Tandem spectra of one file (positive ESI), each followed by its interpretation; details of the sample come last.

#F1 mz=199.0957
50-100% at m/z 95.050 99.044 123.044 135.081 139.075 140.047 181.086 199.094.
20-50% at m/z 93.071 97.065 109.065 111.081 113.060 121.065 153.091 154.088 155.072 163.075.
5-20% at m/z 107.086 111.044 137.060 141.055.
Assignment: Precursor loses H2O to 181.086, 2 H2O to 163.075, C2H4O2 to 139.075, CH2O2 + H2O to 135.081. Fragments with one fitting formula: 141.055 C7H9O3+, 135.081 C9H11O+, 123.044 C7H7O2+, 121.065 C8H9O+, 113.060 C6H9O2+, 111.081 C7H11O+, 111.044 C6H7O2+, 109.065 C7H9O+, 107.086 C8H11+, 99.044 C5H7O2+, 97.065 C6H9O+, 95.050 C6H7O+. Retention 44 s.

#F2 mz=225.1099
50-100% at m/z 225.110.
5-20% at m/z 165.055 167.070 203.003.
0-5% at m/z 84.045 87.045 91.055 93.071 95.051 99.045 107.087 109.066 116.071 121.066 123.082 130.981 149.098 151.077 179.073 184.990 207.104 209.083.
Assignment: Ion formula probably C10H18NaO4+. This scan alone may not settle the call. Retention 47 s.

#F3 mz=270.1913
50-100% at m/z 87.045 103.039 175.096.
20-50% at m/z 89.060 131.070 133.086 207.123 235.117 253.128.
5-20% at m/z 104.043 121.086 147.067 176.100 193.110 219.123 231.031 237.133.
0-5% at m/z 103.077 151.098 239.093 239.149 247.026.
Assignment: Likely formula C11H24O6 ([M+NH4]+, ion C11H28NO6+). (p = 0.79). Retention 44 s.
Peak assignments: 87.045: C4H7O2+ | 89.060: C4H9O2+ | 103.039: C4H7O3+ | 121.086: C5H13O3+ | 131.070: C6H11O3+ | 175.096: C8H15O4+ | 207.123: C9H19O5+ | 239.149: C10H23O6+

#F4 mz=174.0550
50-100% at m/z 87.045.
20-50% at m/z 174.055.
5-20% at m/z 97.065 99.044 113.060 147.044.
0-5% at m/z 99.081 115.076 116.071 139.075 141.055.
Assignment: Composition C10H8NO2+; not identified further. Another ion of the same compound would help confirm this. Retention 43 s.

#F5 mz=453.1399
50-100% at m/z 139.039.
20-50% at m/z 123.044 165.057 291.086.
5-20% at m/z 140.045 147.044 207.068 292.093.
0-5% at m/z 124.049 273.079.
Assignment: [M+H]+ of C21H24O11; a weak lead is Catechin 7-O-glucopyranoside, OCC1OC(Oc2cc(O)c3c(c2)OC(c2ccc(O)c(O)c2)C(O)C3)C(O)C(O)C1O or something close to it. Class: Flavonoids. (p = 0.50). Retention 56 s.
Ranked candidates for C21H24O11 [M+H]+: Catechin 7-O-glucopyranoside, OCC1OC(Oc2cc(O)c3c(c2)OC(c2ccc(O)c(O)c2)C(O)C3)C(O)C(O)C1O (50%) | Catechin-5-O-glucoside, OCC1OC(Oc2cc(O)cc3c2CC(O)C(c2ccc(O)c(O)c2)O3)C(O)C(O)C1O (17%) | Catechin 4'-O-glucopyranoside, OCC1OC(Oc2ccc(C3Oc4cc(O)cc(O)c4CC3O)cc2O)C(O)C(O)C1O (7%) | Catechin 3'-glucoside, OCC1OC(Oc2cc(C3Oc4cc(O)cc(O)c4CC3O)ccc2O)C(O)C(O)C1O (5%) | something else (21%)
Peak assignments: 123.044: C7H7O2+ | 139.039: C7H7O3+ | 147.044: C9H7O2+ | 291.086: C15H15O6+

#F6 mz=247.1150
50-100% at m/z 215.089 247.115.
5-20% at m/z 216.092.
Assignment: Ion formula probably C9H20NaO6+. This scan alone may not settle the call. (p = 0.77). Retention 43 s.
Peak assignments: 215.089: C8H16NaO5+ | 247.115: C9H20NaO6+ precursor

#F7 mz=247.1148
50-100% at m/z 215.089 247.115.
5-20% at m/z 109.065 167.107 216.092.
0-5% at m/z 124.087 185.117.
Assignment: Ion formula probably C9H20NaO6+. This scan alone may not settle the call. (p = 0.76). Retention 49 s.
Peak assignments: 109.065: C7H9O+ | 215.089: C8H16NaO5+ | 247.115: C9H20NaO6+ precursor

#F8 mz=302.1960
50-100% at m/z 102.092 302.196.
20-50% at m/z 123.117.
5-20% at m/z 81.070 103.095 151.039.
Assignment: Likely CC1(C)CC(OC(=O)CCC(=O)O)CC(C)(C)N1CCO (C15H27NO5, [M+H]+). (p = 0.71). Retention 46 s.
Ranked candidates for C15H27NO5 [M+H]+: CC1(C)CC(OC(=O)CCC(=O)O)CC(C)(C)N1CCO (71%) | something else (29%)
Peak assignments: 81.070: C6H9+ | 102.092: C5H12NO+ | 123.117: C9H15+ | 151.039: C8H7O3+ | 302.196: C15H28NO5+ precursor

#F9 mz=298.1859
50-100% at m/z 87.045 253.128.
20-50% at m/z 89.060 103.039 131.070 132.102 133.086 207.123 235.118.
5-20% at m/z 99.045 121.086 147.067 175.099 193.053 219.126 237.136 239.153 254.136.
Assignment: Ion formula probably C12H28NO7+. (p = 0.59). Retention 53 s.
Peak assignments: 87.045: C4H7O2+ | 89.060: C4H9O2+ | 103.039: C4H7O3+ | 121.086: C5H13O3+ | 131.070: C6H11O3+ | 207.123: C9H19O5+ | 235.118: C10H19O6+ | 253.128: C10H21O7+

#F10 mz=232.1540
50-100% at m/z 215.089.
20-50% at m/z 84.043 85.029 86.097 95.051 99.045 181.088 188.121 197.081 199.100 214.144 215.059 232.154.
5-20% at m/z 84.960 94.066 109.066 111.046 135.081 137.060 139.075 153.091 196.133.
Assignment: Ion formula probably C11H22NO4+. Retention 47 s.

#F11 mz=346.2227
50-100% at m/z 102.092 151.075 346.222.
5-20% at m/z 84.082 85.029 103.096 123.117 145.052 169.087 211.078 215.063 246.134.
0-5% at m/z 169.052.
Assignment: Likely formula C17H31NO6 ([M+H]+, ion C17H32NO6+). This scan alone may not settle the call. (p = 0.91). Retention 48 s.
Ranked candidates for C17H31NO6 [M+H]+: CC1(C)CC(O)CC(C)(C)N1CCOC(=O)CCC(=O)OCCO (in silico) (15%) | COC(=O)CC(OCCN1C(C)(C)CC(O)CC1(C)C)C(=O)OC (4%) | something else (81%)
Peak assignments: 85.029: C4H5O2+ | 102.092: C5H12NO+ | 123.117: C9H15+ | 145.052: C9H7NO+• | 151.075: C9H11O2+ | 246.134: C11H20NO5+ | 346.222: C17H32NO6+ precursor

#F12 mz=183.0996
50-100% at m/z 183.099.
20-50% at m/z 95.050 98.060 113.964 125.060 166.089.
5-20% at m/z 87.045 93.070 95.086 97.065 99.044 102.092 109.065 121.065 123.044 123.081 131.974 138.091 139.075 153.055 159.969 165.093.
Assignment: Fragments with one fitting formula: 125.060 C7H9O2+, 123.044 C7H7O2+, 109.065 C7H9O+, 102.092 C5H12NO+, 87.045 C4H7O2+. Retention 52 s.

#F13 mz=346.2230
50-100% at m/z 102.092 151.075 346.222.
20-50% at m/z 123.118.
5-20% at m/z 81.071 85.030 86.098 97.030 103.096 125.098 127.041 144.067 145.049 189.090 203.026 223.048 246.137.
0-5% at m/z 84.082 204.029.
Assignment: Likely formula C17H31NO6 ([M+H]+, ion C17H32NO6+). This scan alone may not settle the call. (p = 0.91). Retention 55 s.
Ranked candidates for C17H31NO6 [M+H]+: CC1(C)CC(O)CC(C)(C)N1CCOC(=O)CCC(=O)OCCO (in silico) (15%) | COC(=O)CC(OCCN1C(C)(C)CC(O)CC1(C)C)C(=O)OC (4%) | something else (81%)
Peak assignments: 102.092: C5H12NO+ | 145.049: C6H9O4+ | 151.075: C9H11O2+ | 346.222: C17H32NO6+ precursor

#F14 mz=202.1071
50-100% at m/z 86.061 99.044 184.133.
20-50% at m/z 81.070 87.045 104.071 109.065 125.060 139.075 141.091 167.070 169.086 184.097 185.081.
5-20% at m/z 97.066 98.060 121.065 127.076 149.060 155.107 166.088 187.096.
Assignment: Likely 4-(4-oxopentanoylamino)butanoic acid, CC(=O)CCC(=O)NCCCC(=O)O (C9H15NO4, [M+H]+). (p = 0.71). Retention 50 s.
Ranked candidates for C9H15NO4 [M+H]+: 4-(4-oxopentanoylamino)butanoic acid, CC(=O)CCC(=O)NCCCC(=O)O (71%) | something else (29%)
Peak assignments: 81.070: C6H9+ | 86.061: C4H8NO+ | 87.045: C4H7O2+ | 98.060: C5H8NO+ | 99.044: C5H7O2+ | 104.071: C4H10NO2+ | 109.065: C7H9O+ | 121.065: C8H9O+ | 125.060: C7H9O2+ | 127.076: C7H11O2+ | 139.075: C8H11O2+ | 141.091: C8H13O2+ | 149.060: C9H9O2+ | 167.070: C9H11O3+ | 184.097: C9H14NO3+ | 185.081: C9H13O4+

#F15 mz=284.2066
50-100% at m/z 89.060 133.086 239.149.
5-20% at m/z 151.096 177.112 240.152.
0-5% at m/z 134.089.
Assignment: Tentatively 3,6,9,12,15-Pentaoxaheptadecan-1-ol, CCOCCOCCOCCOCCOCCO (C12H26O6, [M+NH4]+). Class: Organooxygen compounds. (p = 0.55). Retention 51 s.
Ranked candidates for C12H26O6 [M+NH4]+: 3,6,9,12,15-Pentaoxaheptadecan-1-ol, CCOCCOCCOCCOCCOCCO (55%) | something else (45%)
Peak assignments: 89.060: C4H9O2+ | 151.096: C6H15O4+ | 239.149: C10H23O6+

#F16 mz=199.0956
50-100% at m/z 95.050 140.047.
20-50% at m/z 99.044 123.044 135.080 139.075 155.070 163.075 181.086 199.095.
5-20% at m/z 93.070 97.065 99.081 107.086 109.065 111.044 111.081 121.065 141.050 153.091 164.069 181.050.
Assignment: Ion formula probably C10H15O4+. This scan alone may not settle the call. (p = 0.65). Retention 50 s.
Peak assignments: 93.070: C7H9+ | 95.050: C6H7O+ | 97.065: C6H9O+ | 99.044: C5H7O2+ | 99.081: C6H11O+ | 107.086: C8H11+ | 109.065: C7H9O+ | 111.044: C6H7O2+ | 111.081: C7H11O+ | 121.065: C8H9O+ | 123.044: C7H7O2+ | 135.080: C9H11O+ | 139.075: C8H11O2+ | 140.047: C7H8O3+• | 153.091: C9H13O2+ | 155.070: C8H11O3+ | 163.075: C10H11O2+ | 181.086: C10H13O3+ | 199.095: C10H15O4+ precursor

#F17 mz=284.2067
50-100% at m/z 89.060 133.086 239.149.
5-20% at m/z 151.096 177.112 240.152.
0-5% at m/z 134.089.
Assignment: Tentatively 3,6,9,12,15-Pentaoxaheptadecan-1-ol, CCOCCOCCOCCOCCOCCO (C12H26O6, [M+NH4]+). Class: Organooxygen compounds. (p = 0.55). Retention 46 s.
Ranked candidates for C12H26O6 [M+NH4]+: 3,6,9,12,15-Pentaoxaheptadecan-1-ol, CCOCCOCCOCCOCCOCCO (55%) | something else (45%)
Peak assignments: 89.060: C4H9O2+ | 151.096: C6H15O4+ | 239.149: C10H23O6+

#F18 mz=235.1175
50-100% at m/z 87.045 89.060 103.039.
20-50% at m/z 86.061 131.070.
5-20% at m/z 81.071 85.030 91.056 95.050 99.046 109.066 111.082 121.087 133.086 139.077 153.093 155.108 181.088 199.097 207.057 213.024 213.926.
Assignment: Ion formula probably C10H19O6+. (p = 0.65). Retention 55 s.
Peak assignments: 87.045: C4H7O2+ | 89.060: C4H9O2+ | 103.039: C4H7O3+ | 131.070: C6H11O3+ | 199.097: C10H15O4+

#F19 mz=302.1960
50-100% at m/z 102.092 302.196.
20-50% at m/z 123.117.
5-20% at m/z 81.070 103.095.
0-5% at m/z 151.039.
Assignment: Tentatively CC1(C)CC(OC(=O)CCC(=O)O)CC(C)(C)N1CCO (C15H27NO5, [M+H]+). (p = 0.66). Retention 51 s.
Ranked candidates for C15H27NO5 [M+H]+: CC1(C)CC(OC(=O)CCC(=O)O)CC(C)(C)N1CCO (66%) | CC1(C)CC(O)CC(C)(C)N1CCOC(=O)CCC(=O)O (5%) | CCON1C(C)(C)CC(OC(=O)CCC(=O)O)CC1(C)C (4%) | CC(O)N1C(C)(C)CC(OC(=O)CCC(=O)O)CC1(C)C (3%) | something else (22%)
Peak assignments: 81.070: C6H9+ | 102.092: C5H12NO+ | 123.117: C9H15+ | 151.039: C8H7O3+ | 302.196: C15H28NO5+ precursor

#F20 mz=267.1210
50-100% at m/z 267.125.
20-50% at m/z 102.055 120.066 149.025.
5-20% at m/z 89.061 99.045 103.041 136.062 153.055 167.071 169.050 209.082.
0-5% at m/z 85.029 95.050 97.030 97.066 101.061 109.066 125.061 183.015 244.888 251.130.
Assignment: Fragments with one fitting formula: 153.055 C8H9O3+, 136.062 C5H6N5+, 120.066 C4H10NO3+, 102.055 C4H8NO2+, 99.045 C5H7O2+. Retention 52 s.

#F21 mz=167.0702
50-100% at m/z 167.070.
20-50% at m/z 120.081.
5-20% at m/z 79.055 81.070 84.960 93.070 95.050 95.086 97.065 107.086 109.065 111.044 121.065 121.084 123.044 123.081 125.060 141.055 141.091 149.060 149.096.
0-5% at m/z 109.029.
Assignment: Precursor loses C2H2O to 125.060, CO2 to 123.081, CH2O2 to 121.065, C3H2O3 to 81.070. Fragments with one fitting formula: 141.055 C7H9O3+, 125.060 C7H9O2+, 123.081 C8H11O+, 123.044 C7H7O2+, 121.065 C8H9O+, 111.044 C6H7O2+, 109.065 C7H9O+, 109.029 C6H5O2+, 107.086 C8H11+, 97.065 C6H9O+, 95.086 C7H11+, 95.050 C6H7O+, 93.070 C7H9+, 81.070 C6H9+, 79.055 C6H7+. Retention 46 s.

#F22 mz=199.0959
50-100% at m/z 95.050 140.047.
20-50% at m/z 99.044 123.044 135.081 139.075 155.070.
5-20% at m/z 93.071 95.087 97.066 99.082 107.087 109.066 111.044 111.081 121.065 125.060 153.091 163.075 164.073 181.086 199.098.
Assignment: Ion formula probably C10H15O4+. This scan alone may not settle the call. (p = 0.89). Retention 56 s.
Peak assignments: 95.050: C6H7O+ | 99.044: C5H7O2+ | 111.044: C6H7O2+ | 111.081: C7H11O+ | 121.065: C8H9O+ | 123.044: C7H7O2+ | 125.060: C7H9O2+ | 135.081: C9H11O+ | 139.075: C8H11O2+ | 140.047: C7H8O3+• | 153.091: C9H13O2+ | 155.070: C8H11O3+ | 163.075: C10H11O2+ | 181.086: C10H13O3+ | 199.098: C10H15O4+ precursor

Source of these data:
Listed for the study as a whole: Homo sapiens, environmental samples
Mass spectrometer: Orbitrap (Q-Exactive)
Study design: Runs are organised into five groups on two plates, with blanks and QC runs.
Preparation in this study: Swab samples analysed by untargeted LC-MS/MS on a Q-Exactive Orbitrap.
Material: swab
MassIVE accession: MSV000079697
